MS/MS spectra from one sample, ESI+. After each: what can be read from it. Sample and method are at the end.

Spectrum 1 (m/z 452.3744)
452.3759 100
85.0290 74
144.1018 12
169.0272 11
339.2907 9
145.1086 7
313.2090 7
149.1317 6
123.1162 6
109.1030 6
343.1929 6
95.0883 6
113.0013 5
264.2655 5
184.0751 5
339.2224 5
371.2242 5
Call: The ion is C27H50NO4+. A better scan would help confirm this. (p = 0.97). tR 7.2 min.
Fragment ions: 452.3759 C27H50NO4+ (precursor); 339.2907 C21H39O3+; 149.1317 C11H17+; 144.1018 C7H14NO2+; 123.1162 C9H15+; 85.0290 C4H5O2+

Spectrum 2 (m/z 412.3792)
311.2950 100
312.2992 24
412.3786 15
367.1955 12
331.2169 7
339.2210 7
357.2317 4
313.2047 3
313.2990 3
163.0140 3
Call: Ion formula probably C25H50NO3+. Another ion of the same compound would help confirm this. (p = 0.83). tR 7.9 min.
Fragment ions: 412.3786 C25H50NO3+ (precursor); 311.2950 C20H39O2+

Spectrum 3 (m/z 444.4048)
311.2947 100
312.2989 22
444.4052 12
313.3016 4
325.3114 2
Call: Ion formula probably C26H54NO4+. (p = 0.68). tR 8.0 min.
Fragment ions: 444.4052 C26H54NO4+ (precursor); 311.2947 C20H39O2+
Structure candidates for C26H54NO4 [M]+, most likely first: CCCCCCCCCCCCCCCCCC(=O)OCC[N+](C)(C)CCOCCO (in silico), p=0.11; not listed, p=0.89

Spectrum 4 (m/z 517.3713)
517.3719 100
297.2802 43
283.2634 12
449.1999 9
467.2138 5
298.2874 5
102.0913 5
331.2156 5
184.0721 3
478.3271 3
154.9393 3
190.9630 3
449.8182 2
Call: Ion formula probably C26H54NaO8+. Another ion of the same compound would help confirm this. (p = 0.62). tR 7.3 min.
Fragment ions: 517.3719 C26H54NaO8+ (precursor); 297.2802 C19H37O2+; 283.2634 C18H35O2+

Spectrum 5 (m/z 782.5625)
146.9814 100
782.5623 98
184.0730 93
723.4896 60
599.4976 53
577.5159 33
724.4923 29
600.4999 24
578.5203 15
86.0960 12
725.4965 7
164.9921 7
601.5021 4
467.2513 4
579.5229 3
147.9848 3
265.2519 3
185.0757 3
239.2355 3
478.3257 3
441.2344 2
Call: Ion formula probably C42H82NNaO8P+. A better scan would help confirm this. (p = 0.77). tR 8.4 min.
Fragment ions: 782.5623 C42H82NNaO8P+ (precursor); 164.9921 C2H7NaO5P+; 146.9814 C2H5NaO4P+; 86.0960 C5H12N+

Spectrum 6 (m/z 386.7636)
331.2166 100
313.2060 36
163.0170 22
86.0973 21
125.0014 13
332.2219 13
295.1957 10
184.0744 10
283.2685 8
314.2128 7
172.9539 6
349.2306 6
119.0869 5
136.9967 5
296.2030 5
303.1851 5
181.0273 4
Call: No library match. No confident formula. By mass alone: 119.0869 C9H11+, 86.0973 C5H12N+. tR 7.8 min.

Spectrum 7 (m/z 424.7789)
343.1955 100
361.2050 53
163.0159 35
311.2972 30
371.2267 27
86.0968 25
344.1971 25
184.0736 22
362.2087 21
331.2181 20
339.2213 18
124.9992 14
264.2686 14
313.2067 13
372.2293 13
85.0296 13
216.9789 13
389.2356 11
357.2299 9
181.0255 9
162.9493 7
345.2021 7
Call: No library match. No confident formula. By mass alone: 86.0968 C5H12N+, 85.0296 C4H5O2+. tR 7.7 min.

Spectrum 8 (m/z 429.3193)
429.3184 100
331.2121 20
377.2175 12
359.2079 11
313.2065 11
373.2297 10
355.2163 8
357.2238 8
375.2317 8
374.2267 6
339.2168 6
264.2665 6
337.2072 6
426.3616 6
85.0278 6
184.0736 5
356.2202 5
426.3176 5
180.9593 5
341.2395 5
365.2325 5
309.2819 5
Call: Ion formula probably C24H45O6+. A better scan would help confirm this. tR 7.3 min.

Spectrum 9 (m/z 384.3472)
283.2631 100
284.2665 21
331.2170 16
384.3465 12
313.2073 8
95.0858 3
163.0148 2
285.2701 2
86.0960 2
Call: The ion is C23H46NO3+. A better scan would help confirm this. (p = 0.95). tR 7.2 min.
Fragment ions: 384.3465 C23H46NO3+ (precursor); 283.2631 C18H35O2+

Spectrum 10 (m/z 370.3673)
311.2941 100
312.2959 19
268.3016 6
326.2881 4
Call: Likely Choline stearate, CCCCCCCCCCCCCCCCCC(=O)OCC[N+](C)(C)C or a close isomer (C23H48NO2, [M]+). Class: Organonitrogen compounds. (p = 0.79). tR 8.1 min.
Fragment ions: 311.2941 C20H39O2+; 268.3016 C18H38N+
Structure candidates for C23H48NO2 [M]+, most likely first: Choline stearate, CCCCCCCCCCCCCCCCCC(=O)OCC[N+](C)(C)C, p=0.79; not listed, p=0.21

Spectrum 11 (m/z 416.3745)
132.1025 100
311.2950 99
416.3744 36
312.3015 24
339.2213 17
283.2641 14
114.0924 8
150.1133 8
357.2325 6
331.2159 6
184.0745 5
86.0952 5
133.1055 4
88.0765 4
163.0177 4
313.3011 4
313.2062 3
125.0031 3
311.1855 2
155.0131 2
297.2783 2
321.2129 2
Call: Tentatively CCCCCCCCCCCCCCCCCC(=O)OCCN(CCO)CCO or a related isomer (C24H49NO4, [M+H]+). Class: Fatty Acyls. (p = 0.60). tR 7.4 min.
Fragment ions: 416.3744 C24H50NO4+ (precursor); 311.2950 C20H39O2+; 283.2641 C18H35O2+; 150.1133 C6H16NO3+; 132.1025 C6H14NO2+; 114.0924 C6H12NO+; 88.0765 C4H10NO+
Structure candidates for C24H49NO4 [M+H]+, most likely first: CCCCCCCCCCCCCCCCCC(=O)OCCN(CCO)CCO, p=0.60; not listed, p=0.40

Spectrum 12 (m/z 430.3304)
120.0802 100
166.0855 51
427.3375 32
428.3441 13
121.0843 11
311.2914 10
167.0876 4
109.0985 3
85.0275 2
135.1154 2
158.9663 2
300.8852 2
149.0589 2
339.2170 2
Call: A weak lead: FA 18:1 amide of phenylalanine, C27H43NO3, [M+H]+. (p = 0.58). tR 8.4 min.
Fragment ions: 166.0855 C9H12NO2+; 120.0802 C8H10N+

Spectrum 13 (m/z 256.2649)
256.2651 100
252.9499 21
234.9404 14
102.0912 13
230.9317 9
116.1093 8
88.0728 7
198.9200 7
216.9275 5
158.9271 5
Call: Ion formula probably C16H34NO+. A better scan would help confirm this. tR 7.7 min.

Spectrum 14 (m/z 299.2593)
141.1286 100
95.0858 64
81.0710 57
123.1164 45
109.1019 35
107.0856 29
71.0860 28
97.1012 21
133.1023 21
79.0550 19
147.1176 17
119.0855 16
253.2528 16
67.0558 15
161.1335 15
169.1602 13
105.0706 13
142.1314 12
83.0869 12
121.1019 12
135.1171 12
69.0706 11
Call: [M+H]+ of C18H34O3; best candidate, uncertain: 10-Oxooctadecanoic acid, CCCCCCCCC(=O)CCCCCCCCC(=O)O. Class: Fatty Acyls. (p = 0.65). tR 7.3 min.
Fragment ions: 253.2528 C17H33O+; 169.1602 C11H21O+; 161.1335 C12H17+; 147.1176 C11H15+; 141.1286 C9H17O+; 135.1171 C10H15+; 133.1023 C10H13+; 123.1164 C9H15+; 121.1019 C9H13+; 119.0855 C9H11+; 109.1019 C8H13+; 107.0856 C8H11+; 105.0706 C8H9+; 97.1012 C7H13+; 95.0858 C7H11+; 83.0869 C6H11+; 81.0710 C6H9+; 79.0550 C6H7+; 71.0860 C5H11+; 69.0706 C5H9+
Structure candidates for C18H34O3 [M+H]+, most likely first: 10-Oxooctadecanoic acid, CCCCCCCCC(=O)CCCCCCCCC(=O)O, p=0.65; not listed, p=0.35

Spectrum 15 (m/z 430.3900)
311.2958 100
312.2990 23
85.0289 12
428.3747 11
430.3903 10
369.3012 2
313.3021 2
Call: Ion formula probably C25H52NO4+. (p = 0.69). tR 7.5 min.
Fragment ions: 430.3903 C25H52NO4+ (precursor); 311.2958 C20H39O2+; 85.0289 C4H5O2+
Structure candidates for C25H52NO4 [M]+, most likely first: bis(2-hydroxyethyl)-methyl-(2-octadecanoyloxyethyl)azanium, CCCCCCCCCCCCCCCCCC(=O)OCC[N+](C)(CCO)CCO, p=0.21; not listed, p=0.79

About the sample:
Sample origin: Mus musculus
Acquired on: impact
Study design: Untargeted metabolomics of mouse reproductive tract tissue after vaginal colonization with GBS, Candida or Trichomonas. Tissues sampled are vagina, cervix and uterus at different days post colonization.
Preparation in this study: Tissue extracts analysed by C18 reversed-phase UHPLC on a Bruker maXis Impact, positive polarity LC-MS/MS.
Method: C18 RP-UHPLC positive maXis Impact
Treatment: GBS colonization
Material: cervix
Repository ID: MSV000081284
